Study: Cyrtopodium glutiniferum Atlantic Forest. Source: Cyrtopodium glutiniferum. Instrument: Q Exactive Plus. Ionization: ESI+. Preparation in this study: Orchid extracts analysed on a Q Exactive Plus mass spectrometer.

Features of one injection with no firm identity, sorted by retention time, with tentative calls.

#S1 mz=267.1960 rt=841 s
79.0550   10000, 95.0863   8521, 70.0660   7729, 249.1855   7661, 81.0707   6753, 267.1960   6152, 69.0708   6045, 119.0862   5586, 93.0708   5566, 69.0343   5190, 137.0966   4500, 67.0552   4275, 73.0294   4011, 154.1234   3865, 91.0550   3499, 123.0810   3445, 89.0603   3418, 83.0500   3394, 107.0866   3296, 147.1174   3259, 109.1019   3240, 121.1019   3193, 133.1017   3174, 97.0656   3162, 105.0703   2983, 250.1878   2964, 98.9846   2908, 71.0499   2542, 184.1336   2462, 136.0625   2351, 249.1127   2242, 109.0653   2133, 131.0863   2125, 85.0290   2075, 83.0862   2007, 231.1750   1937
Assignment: Neutral losses: H2O to 249.1855, 2 H2O to 231.1750. By mass alone: 147.1174 C11H15+, 137.0966 C9H13O+, 133.1017 C10H13+, 123.0810 C8H11O+, 121.1019 C9H13+, 119.0862 C9H11+, 109.1019 C8H13+, 109.0653 C7H9O+, 105.0703 C8H9+, 97.0656 C6H9O+, 95.0863 C7H11+, 93.0708 C7H9+, 91.0550 C7H7+, 89.0603 C4H9O2+, 85.0290 C4H5O2+, 83.0862 C6H11+, 83.0500 C5H7O+, 81.0707 C6H9+, 79.0550 C6H7+, 71.0499 C4H7O+, 69.0343 C4H5O+. Possible markers: 91.0550 (benzyl or tropylium), 89.0603 (polyethylene glycol unit).

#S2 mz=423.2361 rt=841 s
423.2364   10000 C21H36NaO7+ (precursor), 353.2308   6187 C18H34NaO5+ (loss of C3H2O2), 203.0533   2739 C6H12NaO6+, 335.2207   2390 C18H32NaO4+ (loss of C3H4O3), 334.2374   1318, 278.1721   751, 406.2597   370, 112.0377   359, 280.0729   347, 201.0379   343 C6H10NaO6+, 352.2451   135, 281.0742   132, 289.0537   124
Assignment: Ion formula probably C21H36NaO7+.

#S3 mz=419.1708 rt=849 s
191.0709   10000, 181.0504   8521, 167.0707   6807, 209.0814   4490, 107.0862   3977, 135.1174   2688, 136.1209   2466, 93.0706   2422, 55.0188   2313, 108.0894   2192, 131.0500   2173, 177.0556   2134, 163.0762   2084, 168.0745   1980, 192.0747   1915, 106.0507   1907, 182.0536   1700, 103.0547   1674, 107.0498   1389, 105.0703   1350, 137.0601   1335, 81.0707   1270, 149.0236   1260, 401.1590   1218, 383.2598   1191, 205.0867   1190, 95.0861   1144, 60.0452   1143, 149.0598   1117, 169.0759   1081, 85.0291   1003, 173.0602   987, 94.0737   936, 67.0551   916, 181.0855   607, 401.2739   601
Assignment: By mass alone: 135.1174 C10H15+, 107.0862 C8H11+, 107.0498 C7H7O+, 106.0507 C3H8NO3+, 105.0703 C8H9+, 103.0547 C8H7+, 95.0861 C7H11+, 93.0706 C7H9+, 85.0291 C4H5O2+, 81.0707 C6H9+, 67.0551 C5H7+.

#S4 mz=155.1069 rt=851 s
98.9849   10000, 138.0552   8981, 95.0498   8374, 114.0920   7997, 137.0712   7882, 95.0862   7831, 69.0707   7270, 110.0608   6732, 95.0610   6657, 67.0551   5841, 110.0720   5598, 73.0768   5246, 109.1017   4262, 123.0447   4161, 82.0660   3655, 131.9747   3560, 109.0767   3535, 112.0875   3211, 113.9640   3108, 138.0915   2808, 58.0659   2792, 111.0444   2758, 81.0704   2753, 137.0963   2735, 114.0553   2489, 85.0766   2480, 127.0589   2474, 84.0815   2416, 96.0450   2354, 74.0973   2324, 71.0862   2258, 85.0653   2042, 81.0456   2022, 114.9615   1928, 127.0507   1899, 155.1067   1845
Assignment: Neutral losses: H2O to 137.0963, CH2O2 to 109.1017, C2H4O2 to 95.0862. By mass alone: 114.0920 C6H12NO+, 112.0875 C5H10N3+, 111.0444 C6H7O2+, 110.0720 C5H8N3+, 110.0608 C6H8NO+, 109.1017 C8H13+, 109.0767 C6H9N2+, 96.0450 C5H6NO+, 95.0862 C7H11+, 95.0610 C5H7N2+, 95.0498 C6H7O+, 85.0766 C4H9N2+, 85.0653 C5H9O+, 84.0815 C5H10N+, 82.0660 C5H8N+, 81.0704 C6H9+, 81.0456 C4H5N2+, 74.0973 C4H12N+, 71.0862 C5H11+, 69.0707 C5H9+. Possible markers: 110.0720 (histidine immonium), 84.0815 (lysine or pipecolate immonium).

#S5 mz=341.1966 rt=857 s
305.1767   10000 C18H25O4+ (loss of 2 H2O), 287.1662   9233 C18H23O3+ (loss of 3 H2O), 323.1856   9091, 182.1176   8778, 341.1954   7476 C18H29O6+ (precursor), 137.0600   6861 C8H9O2+, 95.0861   6605 C7H11+, 81.0705   5166 C6H9+, 67.0551   4901 C5H7+, 107.0861   4877 C8H11+, 123.0811   4822 C8H11O+, 97.1017   4621 C7H13+, 107.0498   4607 C7H7O+, 93.0706   2867 C7H9+, 55.0551   2725 C4H7+, 189.1132   2656 C9H17O4+ (loss of C9H12O2), 306.1779   2592, 105.0703   2476 C8H9+, 161.0606   2408 C10H9O2+ (loss of C8H20O4), 125.0958   2351 C8H13O+, 324.2194   2292, 135.0808   2242 C9H11O+, 109.1017   2201 C8H13+, 91.0549   2124 C7H7+, 79.0551   2098 C6H7+, 301.1437   2096, 95.0497   2077 C6H7O+, 74.0608   1722, 151.0756   1709 C9H11O2+ (loss of C9H18O4), 127.0391   1677 C6H7O3+, 131.0855   1657 C10H11+, 189.0539   1610, 85.0654   1583 C5H9O+, 69.0344   1567 C4H5O+, 97.0657   1564 C6H9O+, 83.0497   1542 C5H7O+
Assignment: Likely formula C18H28O6 ([M+H]+, ion C18H29O6+).

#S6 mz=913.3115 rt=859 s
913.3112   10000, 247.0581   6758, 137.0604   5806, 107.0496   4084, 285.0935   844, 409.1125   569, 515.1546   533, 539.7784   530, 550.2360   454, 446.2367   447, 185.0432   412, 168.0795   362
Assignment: By mass alone: 137.0604 C8H9O2+, 107.0496 C7H7O+.

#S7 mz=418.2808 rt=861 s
167.0708   10000 C9H11O3+, 181.0501   9390 C9H9O4+, 191.0708   8667 C11H11O3+, 192.0742   6948, 106.0505   6465 C3H8NO3+, 168.0742   6343, 182.0535   6133, 382.2589   2781, 60.0454   2583 C2H6NO+, 131.0497   2532 C9H7O+, 163.0761   2163 C10H11O2+, 173.0608   1893 C11H9O2+, 103.0549   1676 C8H7+, 164.0798   1479, 132.0525   1423, 107.0495   1313 C7H7O+, 183.0546   1218, 174.0639   1211, 135.1173   1187 C10H15+, 107.0862   1167 C8H11+, 418.2764   1167, 193.0766   1157, 401.1584   1142, 95.0860   1082 C7H11+, 145.0652   1058 C10H9O+, 148.0518   1046 C9H8O2+•, 93.0704   1025 C7H9+, 88.0400   997 C3H6NO2+, 149.0235   997 C8H5O3+, 79.0549   995 C6H7+, 277.2170   941 C18H29O2+ (loss of C3H11NO5), 71.0862   919 C5H11+, 81.0706   896 C6H9+, 264.0952   846, 104.0581   841, 84.0814   793 C5H10N+
Assignment: Likely formula C21H39NO7 ([M+H]+, ion C21H40NO7+).

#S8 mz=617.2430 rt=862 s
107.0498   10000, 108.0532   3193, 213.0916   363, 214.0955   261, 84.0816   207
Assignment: By mass alone: 107.0498 C7H7O+. Ranked ion formulas (unconfirmed): C23H41N2O17+ (score 0.08, explains 90%).

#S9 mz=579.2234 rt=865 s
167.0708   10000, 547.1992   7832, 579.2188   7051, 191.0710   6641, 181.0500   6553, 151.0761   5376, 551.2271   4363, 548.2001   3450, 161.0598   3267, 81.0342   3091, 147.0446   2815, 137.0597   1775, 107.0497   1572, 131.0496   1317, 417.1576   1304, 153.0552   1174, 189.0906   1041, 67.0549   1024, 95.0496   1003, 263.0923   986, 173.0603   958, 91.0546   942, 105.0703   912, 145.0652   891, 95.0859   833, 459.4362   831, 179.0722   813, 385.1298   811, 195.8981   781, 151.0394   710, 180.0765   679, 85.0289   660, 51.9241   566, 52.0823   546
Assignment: Neutral losses: CH4O to 547.1992. Ranked ion formulas (unconfirmed): C32H35O10+ (score 0.64, explains 76%). If right, neutral C32H34O10, [M+H]+. Under C32H35O10+: peaks explained: 547.1992 C31H31O9+, 417.1576 C22H25O8+, 385.1298 C21H21O7+, 263.0923 C14H15O5+, 191.0710 C11H11O3+, 181.0500 C9H9O4+, 179.0722 C10H11O3+, 173.0603 C11H9O2+, 167.0708 C9H11O3+, 161.0598 C10H9O2+, 153.0552 C8H9O3+, 151.0761 C9H11O2+, 151.0394 C8H7O3+, 147.0446 C9H7O2+, 145.0652 C10H9O+, 137.0597 C8H9O2+, 131.0496 C9H7O+, 107.0497 C7H7O+, 105.0703 C8H9+, 95.0859 C7H11+, 95.0496 C6H7O+, 91.0546 C7H7+, 85.0289 C4H5O2+, 81.0342 C5H5O+, 67.0549 C5H7+.

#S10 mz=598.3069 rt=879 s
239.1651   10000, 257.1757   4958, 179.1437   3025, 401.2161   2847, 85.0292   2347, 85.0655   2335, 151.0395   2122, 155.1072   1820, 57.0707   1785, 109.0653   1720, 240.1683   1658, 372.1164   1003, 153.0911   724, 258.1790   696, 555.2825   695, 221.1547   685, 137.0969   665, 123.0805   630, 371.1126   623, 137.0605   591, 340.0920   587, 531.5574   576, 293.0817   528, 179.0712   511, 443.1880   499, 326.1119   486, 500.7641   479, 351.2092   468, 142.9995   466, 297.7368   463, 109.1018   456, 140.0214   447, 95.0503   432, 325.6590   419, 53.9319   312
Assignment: By mass alone: 155.1072 C9H15O2+, 151.0395 C8H7O3+, 137.0969 C9H13O+, 137.0605 C8H9O2+, 109.0653 C7H9O+, 85.0655 C5H9O+, 85.0292 C4H5O2+.

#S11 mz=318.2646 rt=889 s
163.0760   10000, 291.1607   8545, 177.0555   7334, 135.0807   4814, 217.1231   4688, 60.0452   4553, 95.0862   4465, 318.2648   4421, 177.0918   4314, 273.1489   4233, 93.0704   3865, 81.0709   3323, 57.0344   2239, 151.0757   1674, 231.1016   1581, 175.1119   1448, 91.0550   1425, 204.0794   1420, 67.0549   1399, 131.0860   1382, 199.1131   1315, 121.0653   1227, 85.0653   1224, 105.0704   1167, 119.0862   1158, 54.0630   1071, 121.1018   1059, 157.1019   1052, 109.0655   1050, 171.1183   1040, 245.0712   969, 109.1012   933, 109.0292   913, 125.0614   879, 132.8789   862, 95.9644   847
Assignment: Ion formula C17H36NO4+; adduct and structure open. This scan alone may not settle the call.

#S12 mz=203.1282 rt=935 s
105.0706   10000 C8H9+ (loss of C2H10O4), 147.1173   9090, 144.0661   8077, 119.0863   7656 C9H11+ (loss of CH8O4), 162.0770   7486, 126.0556   7194, 139.1123   6783 C9H15O+ (loss of CH2O2 + H2O), 95.0863   6695 C7H11+ (loss of C3H8O4), 91.0550   6613 C7H7+ (loss of C3H12O4), 147.0809   6179, 81.0708   5988 C6H9+ (loss of C4H10O4), 85.0292   5944 C4H5O2+ (loss of C6H14O2), 121.1018   5944 C9H13+ (loss of CH6O4), 133.1017   5251, 69.0708   4314 C5H9+ (loss of C5H10O4), 93.0706   4263 C7H9+ (loss of C3H10O4), 109.1017   4079 C8H13+ (loss of C2H6O4), 107.0865   3577 C8H11+ (loss of C2H8O4), 129.0706   3113, 67.0552   2724 C5H7+ (loss of C5H12O4), 161.1330   2719, 84.0452   2714, 81.0341   2668 C5H5O+ (loss of C5H14O3), 185.1334   2571, 108.0448   2551, 79.0548   2517 C6H7+ (loss of C4H12O4), 97.0291   2486 C5H5O2+ (loss of C5H14O2), 98.0606   2447, 175.0757   2296, 71.0499   2171 C4H7O+ (loss of C6H12O3), 117.0706   2157 C9H9+ (loss of CH10O4), 143.0858   1948, 160.0529   1858, 175.1483   1829, 186.0764   1822, 116.0711   1814
Assignment: Likely formula C10H18O4 ([M+H]+, ion C10H19O4+).
Chance of each structure for C10H18O4 [M+H]+: Sebacic acid, O=C(O)CCCCCCCCC(=O)O 16% | other 84%

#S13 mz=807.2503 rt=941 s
807.2497   10000 C39H44NaO17+ (precursor), 247.0585   6948 C11H12NaO5+, 131.0498   6504 C9H7O+, 107.0499   3640 C7H7O+, 645.1986   2529 C33H34NaO12+ (loss of C6H10O5), 409.1129   1849 C17H22NaO10+, 315.0837   1127, 646.1959   595, 103.0549   583 C8H7+, 203.0538   416 C6H12NaO6+, 247.0346   406, 248.0625   316, 406.2373   310, 132.0529   305, 201.0521   290, 81.0342   265, 355.1160   264, 416.2400   257, 739.5291   255, 261.0257   237, 62.0728   235
Assignment: Ion formula probably C39H44NaO17+.

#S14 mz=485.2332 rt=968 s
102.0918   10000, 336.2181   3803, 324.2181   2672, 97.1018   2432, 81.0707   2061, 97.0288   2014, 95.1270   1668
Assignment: By mass alone: 102.0918 C5H12NO+, 97.1018 C7H13+, 97.0288 C5H5O2+, 81.0707 C6H9+. Ranked ion formulas (unconfirmed): C23H37N2O7S+ (score 0.14, explains 90%).

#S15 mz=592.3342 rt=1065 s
277.2167   10000, 101.0240   7949 C4H5O3+, 295.2272   7793, 313.2380   6382 C18H33O4+, 85.0292   5640 C4H5O2+, 81.0705   4365 C6H9+, 93.0703   3730 C7H9+, 95.0861   3208 C7H11+, 539.2838   3174, 127.0394   3147 C6H7O3+, 121.1016   3091 C9H13+, 278.2196   2756, 67.0550   2671 C5H7+, 69.0706   1580 C5H9+, 83.0862   1548 C6H11+, 135.1170   1470 C10H15+, 79.0548   1377 C6H7+, 540.2867   1364, 107.0863   1328 C8H11+, 397.0946   1140, 133.1009   1087, 119.0863   1086 C9H11+, 314.2427   945, 147.1171   935 C11H15+, 105.0702   925 C8H9+, 296.2297   919, 119.0345   916 C4H7O4+, 145.0502   890 C6H9O4+, 109.0288   845 C6H5O2+, 99.0812   842 C6H11O+, 109.1014   836 C8H13+, 97.0287   801 C5H5O2+, 73.0291   798 C3H5O2+, 149.1331   768 C11H17+, 521.2749   731, 91.0549   721 C7H7+
Assignment: Likely formula C28H46O12 ([M+NH4]+, ion C28H50NO12+).

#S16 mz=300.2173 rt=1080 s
89.0605   10000, 283.1754   8804, 133.0864   2954, 241.1220   839, 190.8339   763, 71.0499   755 C4H7O+, 115.9146   718, 131.0859   709 C10H11+ (loss of C6H19NO4), 81.0705   693 C6H9+, 221.0990   654, 86.0750   646, 268.8210   646, 87.0445   634 C4H7O2+, 181.0986   602, 68.0642   571, 56.9902   534
Assignment: Ion formula probably C16H30NO4+. This spectrum alone may not be enough to confirm it.
